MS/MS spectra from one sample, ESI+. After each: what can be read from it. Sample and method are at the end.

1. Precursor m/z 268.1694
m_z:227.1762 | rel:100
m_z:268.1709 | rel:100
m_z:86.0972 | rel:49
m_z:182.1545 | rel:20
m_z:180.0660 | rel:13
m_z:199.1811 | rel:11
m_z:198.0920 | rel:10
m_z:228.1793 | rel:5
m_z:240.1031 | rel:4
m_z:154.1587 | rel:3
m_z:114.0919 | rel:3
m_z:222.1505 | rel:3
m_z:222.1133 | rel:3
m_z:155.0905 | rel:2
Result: Best ion formula, uncertain: C18H22NO+. RT 10.0 min.

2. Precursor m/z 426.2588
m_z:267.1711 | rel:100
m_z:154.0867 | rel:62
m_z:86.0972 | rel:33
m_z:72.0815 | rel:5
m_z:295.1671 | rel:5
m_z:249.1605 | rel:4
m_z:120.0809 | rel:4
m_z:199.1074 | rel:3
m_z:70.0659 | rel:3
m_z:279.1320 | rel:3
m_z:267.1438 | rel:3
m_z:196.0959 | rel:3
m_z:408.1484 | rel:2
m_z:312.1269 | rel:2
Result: Fragments with one fitting formula: 154.0867 C8H12NO2+, 86.0972 C5H12N+, 72.0815 C4H10N+. Tentative formulas, best first: C21H36N3O6+ (74% of fragment height). RT 10.1 min.

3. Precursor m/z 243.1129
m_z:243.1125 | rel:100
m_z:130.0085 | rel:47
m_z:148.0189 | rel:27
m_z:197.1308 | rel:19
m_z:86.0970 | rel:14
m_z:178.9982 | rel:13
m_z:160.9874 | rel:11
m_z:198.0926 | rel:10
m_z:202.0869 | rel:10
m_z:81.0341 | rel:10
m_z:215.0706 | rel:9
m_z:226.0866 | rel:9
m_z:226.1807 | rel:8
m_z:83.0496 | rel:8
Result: Composition C14H15N2O2+; not identified further. A better scan would help confirm this. RT 10.1 min.

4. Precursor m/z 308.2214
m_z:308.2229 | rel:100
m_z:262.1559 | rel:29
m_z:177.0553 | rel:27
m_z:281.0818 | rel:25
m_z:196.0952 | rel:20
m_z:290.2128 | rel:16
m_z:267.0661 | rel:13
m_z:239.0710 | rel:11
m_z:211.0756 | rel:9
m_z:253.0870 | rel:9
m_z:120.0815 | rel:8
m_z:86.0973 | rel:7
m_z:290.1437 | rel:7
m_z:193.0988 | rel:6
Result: Best ion formula, uncertain: C18H30NO3+. Another ion of the same compound would help confirm this. RT 10.1 min.

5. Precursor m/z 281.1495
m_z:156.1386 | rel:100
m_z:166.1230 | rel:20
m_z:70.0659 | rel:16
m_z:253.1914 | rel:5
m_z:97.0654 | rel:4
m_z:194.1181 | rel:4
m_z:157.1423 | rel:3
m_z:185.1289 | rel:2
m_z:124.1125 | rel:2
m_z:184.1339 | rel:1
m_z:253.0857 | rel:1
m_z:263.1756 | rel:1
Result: Best ion formula, uncertain: C14H21N2O4+. (p = 0.74). RT 10.1 min.
Peak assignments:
166.1230: C10H16NO+
156.1386: C9H18NO+
70.0659: C4H8N+

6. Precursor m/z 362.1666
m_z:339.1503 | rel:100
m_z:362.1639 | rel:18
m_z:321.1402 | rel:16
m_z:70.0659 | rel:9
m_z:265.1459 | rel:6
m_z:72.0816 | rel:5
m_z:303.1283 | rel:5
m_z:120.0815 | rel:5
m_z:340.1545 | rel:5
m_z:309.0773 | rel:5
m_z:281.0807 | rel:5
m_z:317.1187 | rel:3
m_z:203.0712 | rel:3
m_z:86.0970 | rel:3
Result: Fragments with one fitting formula: 72.0816 C4H10N+, 70.0659 C4H8N+. RT 10.1 min.

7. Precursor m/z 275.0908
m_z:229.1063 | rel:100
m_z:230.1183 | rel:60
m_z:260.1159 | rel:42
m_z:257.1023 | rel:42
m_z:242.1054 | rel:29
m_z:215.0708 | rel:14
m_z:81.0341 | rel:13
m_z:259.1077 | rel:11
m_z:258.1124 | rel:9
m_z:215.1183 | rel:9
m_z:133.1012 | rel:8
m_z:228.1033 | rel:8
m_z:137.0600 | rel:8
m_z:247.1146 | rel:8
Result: Best ion formula, uncertain: C15H15O5+. A better scan would help confirm this. RT 10.1 min.

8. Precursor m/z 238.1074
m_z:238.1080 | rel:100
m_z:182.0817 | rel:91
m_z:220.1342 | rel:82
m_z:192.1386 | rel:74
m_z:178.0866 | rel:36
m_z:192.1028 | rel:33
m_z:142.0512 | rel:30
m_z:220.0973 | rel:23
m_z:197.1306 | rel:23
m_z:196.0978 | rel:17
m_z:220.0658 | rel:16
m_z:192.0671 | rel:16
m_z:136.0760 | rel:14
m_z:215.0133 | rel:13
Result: Best ion formula, uncertain: C12H16NO4+. (p = 0.86). RT 10.1 min.
Peak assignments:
238.1080: precursor
220.0973: C12H14NO3+ loss of H2O
196.0978: C10H14NO3+ loss of C2H2O
192.1028: C11H14NO2+ loss of CH2O2
192.0671: C10H10NO3+ loss of C2H6O
182.0817: C9H12NO3+ loss of C3H4O
178.0866: C10H12NO2+ loss of C2H4O2
142.0512: C6H8NO3+ loss of C6H8O
136.0760: C8H10NO+

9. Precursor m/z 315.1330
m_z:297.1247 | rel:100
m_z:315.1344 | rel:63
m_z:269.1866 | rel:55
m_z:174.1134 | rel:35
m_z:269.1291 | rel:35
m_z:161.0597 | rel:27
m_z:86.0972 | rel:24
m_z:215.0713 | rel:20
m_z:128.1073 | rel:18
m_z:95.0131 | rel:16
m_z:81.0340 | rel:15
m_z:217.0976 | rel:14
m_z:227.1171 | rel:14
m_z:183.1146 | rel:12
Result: Mass differences fit H2O to 297.1247, CH2O2 to 269.1291. Fragments with one fitting formula: 174.1134 C8H16NO3+, 128.1073 C7H14NO+, 95.0131 C5H3O2+, 86.0972 C5H12N+, 81.0340 C5H5O+. RT 10.1 min.

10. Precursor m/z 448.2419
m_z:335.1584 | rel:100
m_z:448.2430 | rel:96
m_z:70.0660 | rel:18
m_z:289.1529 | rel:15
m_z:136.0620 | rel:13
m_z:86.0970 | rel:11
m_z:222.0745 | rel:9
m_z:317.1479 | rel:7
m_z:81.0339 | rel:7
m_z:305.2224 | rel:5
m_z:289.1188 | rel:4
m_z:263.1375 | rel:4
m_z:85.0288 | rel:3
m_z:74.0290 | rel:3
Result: Fragments with one fitting formula: 136.0620 C5H6N5+, 86.0970 C5H12N+, 81.0339 C5H5O+, 70.0660 C4H8N+. RT 10.1 min.

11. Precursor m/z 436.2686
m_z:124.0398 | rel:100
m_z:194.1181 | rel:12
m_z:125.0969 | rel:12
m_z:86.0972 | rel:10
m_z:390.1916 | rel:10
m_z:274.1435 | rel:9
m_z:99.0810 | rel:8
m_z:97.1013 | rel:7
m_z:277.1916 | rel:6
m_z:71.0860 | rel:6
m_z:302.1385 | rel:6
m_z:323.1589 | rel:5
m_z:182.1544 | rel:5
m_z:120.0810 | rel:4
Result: Best ion formula, uncertain: C24H38NO6+. This spectrum alone may not be enough to confirm it. (p = 0.51). RT 10.1 min.
Peak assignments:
194.1181: C11H16NO2+
182.1544: C11H20NO+
125.0969: C8H13O+
99.0810: C6H11O+
97.1013: C7H13+
71.0860: C5H11+

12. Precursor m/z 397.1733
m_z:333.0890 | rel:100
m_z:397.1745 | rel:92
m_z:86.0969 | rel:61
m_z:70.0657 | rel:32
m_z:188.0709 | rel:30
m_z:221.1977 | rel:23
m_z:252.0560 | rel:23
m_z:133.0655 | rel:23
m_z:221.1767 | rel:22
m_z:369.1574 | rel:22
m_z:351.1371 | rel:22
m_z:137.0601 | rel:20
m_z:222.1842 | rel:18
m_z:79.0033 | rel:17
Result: Fragments with one fitting formula: 86.0969 C5H12N+, 70.0657 C4H8N+. RT 10.1 min.

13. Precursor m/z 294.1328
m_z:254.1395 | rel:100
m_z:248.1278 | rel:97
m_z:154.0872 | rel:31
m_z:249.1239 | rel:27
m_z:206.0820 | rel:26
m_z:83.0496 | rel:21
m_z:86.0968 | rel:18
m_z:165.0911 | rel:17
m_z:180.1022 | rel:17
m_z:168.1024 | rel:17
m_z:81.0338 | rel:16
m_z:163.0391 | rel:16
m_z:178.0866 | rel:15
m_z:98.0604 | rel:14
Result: C15H20NO5+; most likely C15H19NO5 as [M+H]+. No structure assigned. Likely class: Carboxylic acids and derivatives. (p = 0.85). RT 10.1 min.
Peak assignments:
206.0820: C11H12NO3+ loss of C4H8O2
180.1022: C10H14NO2+
178.0866: C10H12NO2+
168.1024: C9H14NO2+
165.0911: C10H13O2+
163.0391: C9H7O3+
154.0872: C8H12NO2+
98.0604: C5H8NO+
86.0968: C5H12N+
83.0496: C5H7O+
81.0338: C5H5O+

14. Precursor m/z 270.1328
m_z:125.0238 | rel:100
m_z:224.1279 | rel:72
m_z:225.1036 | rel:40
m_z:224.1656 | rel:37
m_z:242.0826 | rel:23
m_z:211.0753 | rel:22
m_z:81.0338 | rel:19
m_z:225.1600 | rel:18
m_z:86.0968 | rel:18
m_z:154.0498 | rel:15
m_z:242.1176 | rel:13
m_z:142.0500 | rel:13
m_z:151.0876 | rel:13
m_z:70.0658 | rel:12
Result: C13H20NO5+; most likely C13H19NO5 as [M+H]+. No structure assigned. RT 10.1 min.

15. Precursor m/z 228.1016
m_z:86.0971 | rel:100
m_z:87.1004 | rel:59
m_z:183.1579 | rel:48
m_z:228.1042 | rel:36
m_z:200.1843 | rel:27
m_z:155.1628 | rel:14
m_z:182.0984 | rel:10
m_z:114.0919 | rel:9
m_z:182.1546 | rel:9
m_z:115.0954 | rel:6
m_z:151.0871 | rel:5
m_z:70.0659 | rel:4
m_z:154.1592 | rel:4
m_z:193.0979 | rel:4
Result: Best ion formula, uncertain: C14H14NO2+. A better scan would help confirm this. RT 10.1 min.

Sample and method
Source given for the study: cereal vinegar sediment (food)
Acquired on: Q Exactive HF-X
Sample: method: positive mode, HSS T3, Q Exactive HF-X; extract: 80% methanol; material: cereal vinegar sediment
Data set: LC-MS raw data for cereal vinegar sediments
